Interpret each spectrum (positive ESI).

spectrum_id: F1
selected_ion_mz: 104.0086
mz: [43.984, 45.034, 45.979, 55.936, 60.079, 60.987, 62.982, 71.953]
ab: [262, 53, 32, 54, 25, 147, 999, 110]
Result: Likely inorganic or metal-containing ion. Estimated probability 0.80.

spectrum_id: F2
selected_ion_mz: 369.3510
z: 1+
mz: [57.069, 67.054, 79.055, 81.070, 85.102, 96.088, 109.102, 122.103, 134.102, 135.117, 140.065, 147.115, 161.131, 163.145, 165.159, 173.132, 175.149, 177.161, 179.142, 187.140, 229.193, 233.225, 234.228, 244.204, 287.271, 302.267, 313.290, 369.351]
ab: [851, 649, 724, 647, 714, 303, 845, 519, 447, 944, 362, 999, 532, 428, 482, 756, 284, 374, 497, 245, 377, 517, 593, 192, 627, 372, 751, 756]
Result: Composition C27H45+; not identified further.

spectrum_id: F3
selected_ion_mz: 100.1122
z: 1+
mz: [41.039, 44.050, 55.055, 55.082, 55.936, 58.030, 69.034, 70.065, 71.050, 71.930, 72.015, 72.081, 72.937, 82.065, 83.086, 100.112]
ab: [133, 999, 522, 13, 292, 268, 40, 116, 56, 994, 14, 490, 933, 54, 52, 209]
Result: Ion C6H14N+, likely [M+H]+ of C6H13N; structure open.

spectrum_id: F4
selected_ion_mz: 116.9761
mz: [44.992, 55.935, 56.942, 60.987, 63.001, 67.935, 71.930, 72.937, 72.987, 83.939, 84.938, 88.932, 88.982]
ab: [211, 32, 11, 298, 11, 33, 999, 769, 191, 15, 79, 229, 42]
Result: Likely inorganic or metal-containing ion. Estimated probability 0.80.

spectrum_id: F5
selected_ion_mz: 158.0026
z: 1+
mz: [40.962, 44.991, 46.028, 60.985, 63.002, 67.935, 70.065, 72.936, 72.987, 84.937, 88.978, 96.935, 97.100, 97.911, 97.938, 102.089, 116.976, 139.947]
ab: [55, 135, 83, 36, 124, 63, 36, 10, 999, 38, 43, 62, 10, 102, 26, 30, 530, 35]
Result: Likely inorganic or metal-containing ion. Estimated probability 0.80.

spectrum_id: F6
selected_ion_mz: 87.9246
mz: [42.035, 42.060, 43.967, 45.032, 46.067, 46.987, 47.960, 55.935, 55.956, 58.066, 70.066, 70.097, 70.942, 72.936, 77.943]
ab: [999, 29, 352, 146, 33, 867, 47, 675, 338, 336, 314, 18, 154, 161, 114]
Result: Likely inorganic or metal-containing ion. Estimated probability 0.80.

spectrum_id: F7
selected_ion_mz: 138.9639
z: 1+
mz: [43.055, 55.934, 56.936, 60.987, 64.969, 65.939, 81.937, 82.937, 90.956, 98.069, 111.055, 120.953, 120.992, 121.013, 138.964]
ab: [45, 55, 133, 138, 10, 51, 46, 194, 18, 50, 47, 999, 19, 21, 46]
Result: Likely inorganic or metal-containing ion. Estimated probability 0.80.

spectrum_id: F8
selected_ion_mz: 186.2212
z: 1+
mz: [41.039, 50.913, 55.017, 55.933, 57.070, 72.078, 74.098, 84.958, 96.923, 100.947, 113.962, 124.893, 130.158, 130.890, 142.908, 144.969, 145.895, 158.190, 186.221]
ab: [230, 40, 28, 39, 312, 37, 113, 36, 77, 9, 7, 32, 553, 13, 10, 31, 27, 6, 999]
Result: Best ion formula, uncertain: C12H28N+. The call may need more than this one scan. Estimated probability 0.84.
Peaks: 41.039 = C3H5+ (loss of C9H23N) | 57.070 = C4H9+ (loss of C8H19N) | 130.158 = C8H20N+ (loss of C4H8) | 186.221 = precursor

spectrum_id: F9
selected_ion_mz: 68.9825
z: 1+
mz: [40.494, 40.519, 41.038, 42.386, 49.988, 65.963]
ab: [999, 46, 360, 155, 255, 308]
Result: Likely inorganic or metal-containing ion. Estimated probability 0.80.

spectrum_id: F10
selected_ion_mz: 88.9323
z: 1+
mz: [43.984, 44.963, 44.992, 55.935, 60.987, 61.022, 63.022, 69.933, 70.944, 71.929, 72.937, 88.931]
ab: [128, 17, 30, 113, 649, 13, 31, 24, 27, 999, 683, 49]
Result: Likely inorganic or metal-containing ion. Estimated probability 0.80.

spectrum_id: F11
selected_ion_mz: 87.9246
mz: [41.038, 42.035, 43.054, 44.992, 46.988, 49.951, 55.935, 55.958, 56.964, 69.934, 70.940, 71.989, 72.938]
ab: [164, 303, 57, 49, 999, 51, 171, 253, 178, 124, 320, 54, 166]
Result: Likely inorganic or metal-containing ion. Estimated probability 0.80.

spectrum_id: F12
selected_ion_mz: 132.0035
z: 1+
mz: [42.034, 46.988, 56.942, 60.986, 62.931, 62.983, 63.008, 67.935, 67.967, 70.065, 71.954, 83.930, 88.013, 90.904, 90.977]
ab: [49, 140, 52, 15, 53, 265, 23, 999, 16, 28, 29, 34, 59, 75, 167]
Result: Likely inorganic or metal-containing ion. Estimated probability 0.80.

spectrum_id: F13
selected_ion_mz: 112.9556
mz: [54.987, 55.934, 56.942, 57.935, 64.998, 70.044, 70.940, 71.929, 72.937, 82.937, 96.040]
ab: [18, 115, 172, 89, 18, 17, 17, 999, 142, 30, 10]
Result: Likely inorganic or metal-containing ion. Estimated probability 0.80.

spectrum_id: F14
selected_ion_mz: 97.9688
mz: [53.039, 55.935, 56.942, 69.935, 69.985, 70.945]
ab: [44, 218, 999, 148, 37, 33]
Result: Likely inorganic or metal-containing ion. Estimated probability 0.80.

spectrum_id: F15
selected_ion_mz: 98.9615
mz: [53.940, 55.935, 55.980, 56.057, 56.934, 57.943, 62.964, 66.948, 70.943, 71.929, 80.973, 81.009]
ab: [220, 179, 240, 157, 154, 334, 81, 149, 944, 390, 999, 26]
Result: Likely inorganic or metal-containing ion. Estimated probability 0.80.

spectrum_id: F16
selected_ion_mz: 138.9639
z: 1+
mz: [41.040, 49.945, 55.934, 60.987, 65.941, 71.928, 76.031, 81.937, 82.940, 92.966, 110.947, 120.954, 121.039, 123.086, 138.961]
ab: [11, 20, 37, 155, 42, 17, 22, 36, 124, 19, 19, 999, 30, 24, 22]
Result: Likely inorganic or metal-containing ion. Estimated probability 0.80.

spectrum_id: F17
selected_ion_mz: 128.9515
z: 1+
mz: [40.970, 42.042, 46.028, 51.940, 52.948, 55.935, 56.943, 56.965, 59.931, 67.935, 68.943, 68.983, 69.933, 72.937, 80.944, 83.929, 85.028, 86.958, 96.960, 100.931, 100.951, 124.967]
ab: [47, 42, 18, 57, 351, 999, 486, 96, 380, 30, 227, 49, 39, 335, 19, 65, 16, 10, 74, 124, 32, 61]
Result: Likely inorganic or metal-containing ion. Estimated probability 0.80.

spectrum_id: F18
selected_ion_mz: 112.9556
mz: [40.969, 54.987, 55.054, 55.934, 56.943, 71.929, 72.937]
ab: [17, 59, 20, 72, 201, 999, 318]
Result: Likely inorganic or metal-containing ion. Estimated probability 0.80.

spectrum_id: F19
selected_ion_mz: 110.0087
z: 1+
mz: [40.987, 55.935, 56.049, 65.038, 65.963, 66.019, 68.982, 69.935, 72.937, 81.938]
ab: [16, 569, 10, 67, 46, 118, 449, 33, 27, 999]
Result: Likely inorganic or metal-containing ion. Estimated probability 0.80.

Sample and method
Species: Homo sapiens
MS platform: 6545 Q-TOF LC/MS
Dataset: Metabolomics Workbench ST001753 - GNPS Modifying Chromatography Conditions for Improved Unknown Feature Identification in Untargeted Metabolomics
Tags: GNPS
MassIVE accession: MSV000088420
